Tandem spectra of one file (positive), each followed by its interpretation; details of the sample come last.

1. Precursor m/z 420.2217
{"mz_array": [101.062,121.101,130.096,134.103,135.119,137.131,143.085,145.100,163.076,163.112,164.113,171.125,205.067,221.116,223.135,225.121,241.136,251.067,264.189,277.217,281.186,283.152,283.187,283.233,284.152,284.924,285.172,287.102,292.112,326.226,337.100,343.171,344.175,375.091,400.297,404.094], "intensity_array": [58,70,73,75,133,65,65,116,70,372,199,68,103,98,131,88,60,73,78,70,60,999,103,118,103,70,81,108,63,83,91,395,83,86,75,75], "ion": ["","C9H13+","","","","C10H17+","C11H11+","C11H13+","","C11H15O+","","","","C13H17O3+ (loss of C6H17NO6)","C16H17N+•","","","","","","","C15H23O5+ (loss of C4H11NO4)","C16H27O4+ (loss of C3H7NO5)","","","","","","","","","C17H27O7+ (loss of C2H7NO2)","","","",""]}
ID: Likely formula C19H30O9 ([M+NH4]+, ion C19H34NO9+). A better scan would help confirm this. It comes off at 251 s.

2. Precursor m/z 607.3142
{"mz_array": [83.082,131.081,136.111,149.128,166.084,168.099,171.120,180.103,202.214,224.128,255.210,259.181,289.156,291.168,299.136,300.207,301.158,302.157,306.158,317.148,333.177,345.147,347.196,357.193,418.205,421.250,465.219,466.221,467.228,571.305,589.301,590.264,590.304,604.333,605.357,607.315], "intensity_array": [129,100,307,110,242,120,149,120,145,107,126,107,155,158,165,103,323,162,116,107,107,343,136,100,123,116,340,188,168,103,999,126,349,113,171,475], "ion": ["","C5H11N2O2+","C9H14N+","C6H17N2O2+","C9H12NO2+","","","","C12H28NO+","C15H16N2+•","C19H27+","","C21H21O+","C16H23N2O3+","C17H19N2O3+","C20H28O2+•","C22H21O+","","C21H22O2+•","C17H21N2O4+","C18H25N2O4+","C23H21O3+","","C24H25N2O+","","C31H33O+ (loss of C7H10N2O4)","C35H29O+ (loss of C3H14N2O4)","C30H30N2O3+•","C30H31N2O3+ (loss of C8H12O2)","","C38H41N2O4+ (loss of H2O)","","","","","precursor"]}
ID: Tentative composition C38H43N2O5+. It comes off at 256 s.
Ranked candidates for C38H42N2O5 [M+H]+: CC1CC(C)(C)Nc2ccc3c(c21)C=CC1=C(CC(CC(=O)O)C(=O)O)c2ccc4c5c(ccc4c2OC13)NC(C)(C)CC5C 0.19; CC1CC(C)(C)N=C2C=CC3C(=C21)C=CC1=C(CC(CC(=O)O)C(=O)O)c2ccc4c5c(ccc4c2OC13)NC(C)(C)CC5C 0.15; something else 0.66

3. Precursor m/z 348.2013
{"mz_array": [85.028,93.069,94.069,95.046,95.085,107.075,109.098,121.109,124.121,133.100,135.109,136.922,146.980,149.082,149.132,151.111,152.112,155.104,159.118,165.101,167.114,169.115,209.128,211.131,212.135,229.141,235.163,248.123,249.225,263.006,269.182,271.151,271.198,279.096,289.134,348.196], "intensity_array": [66,286,66,181,66,59,87,54,66,333,61,68,80,87,110,999,82,61,73,56,63,66,54,786,225,73,59,56,66,54,75,181,94,56,59,80], "ion": ["C4H5O2+","C7H9+","","","C7H11+","","","","","C10H13+","","","","","C11H17+ (loss of C5H13NO7)","C10H15O+ (loss of C6H15NO6)","","","","","","","","C12H19O3+ (loss of C4H11NO4)","","C12H21O4+ (loss of C4H9NO3)","","","","","","C14H23O5+ (loss of C2H7NO2)","","","","precursor"]}
ID: Tentative composition C16H30NO7+. A better scan would help confirm this. It comes off at 258 s.
Ranked candidates for C16H26O7 [M+NH4]+: Picrocrocin, CC1=C(C=O)C(C)(C)CC(OC2OC(CO)C(O)C(O)C2O)C1 0.07; CCCC1(CCOC(C)=O)CC(OC(C)=O)C(COC(C)=O)O1 0.05; Iridodial glucoside, CC1=COC(OC2OC(CO)C(O)C(O)C2O)C2C(C)CCC12 0.04; CCC1OC(COC(C)=O)C(OC(C)=O)C(CC)C1OC(C)=O 0.03; something else 0.81

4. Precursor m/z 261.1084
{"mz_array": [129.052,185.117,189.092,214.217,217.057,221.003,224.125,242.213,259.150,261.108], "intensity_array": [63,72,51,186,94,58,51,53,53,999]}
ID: The ion is C13H18NaO4+. Another ion of the same compound would help confirm this. It comes off at 252 s.

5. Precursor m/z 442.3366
{"mz_array": [89.056,90.062,115.077,117.088,119.085,123.049,123.113,131.044,142.026,149.023,160.101,175.132,183.114,192.089,201.165,209.100,219.110,229.123,233.173,234.102,271.144,291.217,293.123,302.074,309.149,323.034,367.278,376.683,421.180,424.266,424.332,425.308,426.304,427.315,433.244,440.322], "intensity_array": [88,70,90,418,60,65,60,73,60,70,85,561,68,115,65,83,78,68,273,70,75,128,70,65,93,65,150,100,78,75,68,999,158,65,100,123], "ion": ["","","","","C9H11+","","","","","","","C9H19O3+","","","","C8H17O6+","","","C12H25O4+","","","","","","","","","","","","","C21H45O8+ (loss of NH3)","C20H44NO8+ (loss of CH4)","","",""]}
ID: Tentatively PPG (7), CC(O)COC(C)COC(C)COC(C)COC(C)COC(C)COC(C)CO or a related isomer (C21H44O8, [M+NH4]+). A better scan would help confirm this. It comes off at 249 s.
Ranked candidates for C21H44O8 [M+NH4]+: PPG (7), CC(O)COC(C)COC(C)COC(C)COC(C)COC(C)COC(C)CO 0.32; something else 0.68

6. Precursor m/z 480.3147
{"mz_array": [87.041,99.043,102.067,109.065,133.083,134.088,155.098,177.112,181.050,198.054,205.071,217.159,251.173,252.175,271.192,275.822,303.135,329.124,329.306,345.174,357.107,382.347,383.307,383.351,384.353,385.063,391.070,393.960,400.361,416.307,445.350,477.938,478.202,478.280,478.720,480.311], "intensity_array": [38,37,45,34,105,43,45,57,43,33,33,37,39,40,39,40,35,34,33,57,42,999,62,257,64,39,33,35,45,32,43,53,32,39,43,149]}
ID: Tentative composition C27H46NO4S+. A better scan would help confirm this. It comes off at 244 s.

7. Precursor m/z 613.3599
{"mz_array": [89.059,133.084,136.116,180.100,181.105,203.144,254.160,289.889,298.171,303.166,305.184,306.159,306.192,307.200,354.130,461.797,610.348,611.345,613.357], "intensity_array": [32,20,24,999,82,32,20,25,23,41,501,20,34,26,23,21,20,22,163], "ion": ["","","","C10H14NO2+","","","","","","","C17H25N2O3+","","","","","","","","precursor"]}
ID: Tentative composition C33H49N4O7+. It comes off at 248 s.

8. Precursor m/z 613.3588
{"mz_array": [123.118,126.089,155.095,162.087,165.086,180.101,181.104,224.095,234.990,305.185,306.186,478.459,536.009,611.302,613.359], "intensity_array": [23,27,20,21,31,999,122,26,20,302,60,21,25,37,48], "ion": ["","","","","","C10H14NO2+","","","","C17H25N2O3+","","","","","precursor"]}
ID: Tentative composition C33H49N4O7+. It comes off at 249 s.

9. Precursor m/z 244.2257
{"mz_array": [86.061,100.076,106.086,111.078,121.099,184.168,202.941,203.175,219.109,226.179,226.216,227.220,227.273,228.222,244.225], "intensity_array": [146,69,193,58,138,47,47,52,77,66,999,141,105,69,803], "ion": ["","C5H10NO+ (loss of C9H20O)","C4H12NO2+ (loss of C10H18)","","","C11H22NO+ (loss of C3H8O)","","","","","C14H28NO+ (loss of H2O)","","","","precursor"]}
ID: The ion is C14H30NO2+. A better scan would help confirm this. It comes off at 258 s.
Ranked candidates for C14H29NO2 [M+H]+: 3-dehydrotetradecasphinganine, CCCCCCCCCCCC(=O)C(N)CO 0.09; something else 0.91

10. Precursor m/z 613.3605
{"mz_array": [87.042,100.134,120.078,123.063,124.078,126.089,133.069,143.084,143.099,163.112,169.056,178.092,180.101,181.103,189.052,194.082,205.110,209.065,212.104,266.871,295.141,298.161,301.846,304.173,305.186,306.188,341.159,372.247,454.251,475.285,485.249,488.238,610.401,611.193,611.414,613.358], "intensity_array": [41,31,40,34,45,77,24,26,28,34,25,26,999,160,29,32,26,28,28,29,29,28,29,29,300,98,31,29,26,25,56,26,32,29,28,133], "ion": ["","","","","","","","","","","","","C10H14NO2+","","","","","","","","","","","","","","","","","","C28H37O7+ (loss of C5H12N4)","","","","","precursor"]}
ID: Tentative composition C33H49N4O7+. It comes off at 247 s.

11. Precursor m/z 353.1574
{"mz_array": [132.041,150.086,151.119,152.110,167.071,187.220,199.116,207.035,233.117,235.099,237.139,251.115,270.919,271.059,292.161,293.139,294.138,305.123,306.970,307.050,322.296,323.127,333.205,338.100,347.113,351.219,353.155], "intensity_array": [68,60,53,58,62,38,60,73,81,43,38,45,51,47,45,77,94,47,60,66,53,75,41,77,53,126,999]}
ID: Tentative composition C16H26NaO7+. A better scan would help confirm this. It comes off at 257 s.

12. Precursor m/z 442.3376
{"mz_array": [86.095,87.043,97.067,99.078,108.052,117.089,121.109,126.089,130.085,133.078,142.028,146.093,149.093,155.078,175.131,182.189,197.127,233.172,234.179,236.132,259.120,291.117,292.223,293.182,324.038,358.128,387.276,393.218,408.270,409.249,425.310,426.286,427.286,440.293,440.683,442.338], "intensity_array": [88,78,111,88,65,287,85,93,57,62,119,85,60,67,404,83,70,241,62,106,72,88,83,72,60,65,78,65,88,60,999,111,75,67,60,129], "ion": ["","C4H7O2+","","","","C6H13O2+","","","","","","","","","C9H19O3+","C12H24N+","","C12H25O4+","","","","","","","","","","","","","C21H45O8+ (loss of NH3)","","","","","precursor"]}
ID: Tentatively PPG (7), CC(O)COC(C)COC(C)COC(C)COC(C)COC(C)COC(C)CO or a related isomer (C21H44O8, [M+NH4]+). A better scan would help confirm this. It comes off at 248 s.
Ranked candidates for C21H44O8 [M+NH4]+: PPG (7), CC(O)COC(C)COC(C)COC(C)COC(C)COC(C)COC(C)CO 0.32; something else 0.68

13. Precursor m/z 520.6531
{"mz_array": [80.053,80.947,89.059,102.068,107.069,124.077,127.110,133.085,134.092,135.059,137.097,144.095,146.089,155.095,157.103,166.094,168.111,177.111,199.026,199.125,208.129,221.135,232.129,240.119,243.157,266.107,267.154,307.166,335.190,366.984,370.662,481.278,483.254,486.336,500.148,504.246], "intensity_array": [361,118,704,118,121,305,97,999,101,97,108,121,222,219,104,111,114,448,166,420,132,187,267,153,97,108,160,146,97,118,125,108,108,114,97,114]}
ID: Low-mass fragments fit 107.069 C4H11O3+, 89.059 C4H9O2+. Commonly read as 89.059 (polyethylene glycol unit), though other structures fit. It comes off at 235 s.

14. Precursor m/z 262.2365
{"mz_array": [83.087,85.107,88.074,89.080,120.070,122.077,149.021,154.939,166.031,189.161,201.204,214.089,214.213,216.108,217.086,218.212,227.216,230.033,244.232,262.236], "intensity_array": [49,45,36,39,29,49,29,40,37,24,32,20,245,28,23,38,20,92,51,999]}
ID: Tentative composition C14H32NO3+. It comes off at 256 s.

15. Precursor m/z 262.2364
{"mz_array": [81.070,88.072,99.002,127.030,136.921,143.119,166.979,178.198,182.189,198.238,214.216,216.228,239.116,244.227,262.235], "intensity_array": [42,50,31,35,46,39,31,33,41,58,533,41,49,60,999], "ion": ["C6H9+ (loss of C8H23NO3)","","","","","","","","C12H24N+ (loss of C2H8O3)","","C13H28NO+ (loss of CH4O2)","","","","precursor"]}
ID: Likely formula C14H31NO3 ([M+H]+, ion C14H32NO3+). It comes off at 258 s.
Ranked candidates for C14H31NO3 [M+H]+: N,N-bis(2-hydroxyethyl)decan-1-amine oxide, CCCCCCCCCC[N+]([O-])(CCO)CCO 0.26; N,N-bis(hydroxymethyl)dodecan-1-amine oxide, CCCCCCCCCCCC[N+]([O-])(CO)CO 0.05; 2-ethyl-N,N-bis(2-hydroxyethyl)octan-1-amine oxide, CCCCCCC(CC)C[N+]([O-])(CCO)CCO 0.04; something else 0.65

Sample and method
Species: Homo sapiens
MS platform: maXis
Study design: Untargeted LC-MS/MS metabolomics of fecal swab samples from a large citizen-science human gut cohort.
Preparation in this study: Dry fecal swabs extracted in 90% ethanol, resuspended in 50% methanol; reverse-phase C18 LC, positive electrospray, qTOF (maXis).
Material: feces
Clinical group: unhealthy (not otherwise specified)
Extract: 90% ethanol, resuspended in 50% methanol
Project: AmericanGut3K dataset
Repository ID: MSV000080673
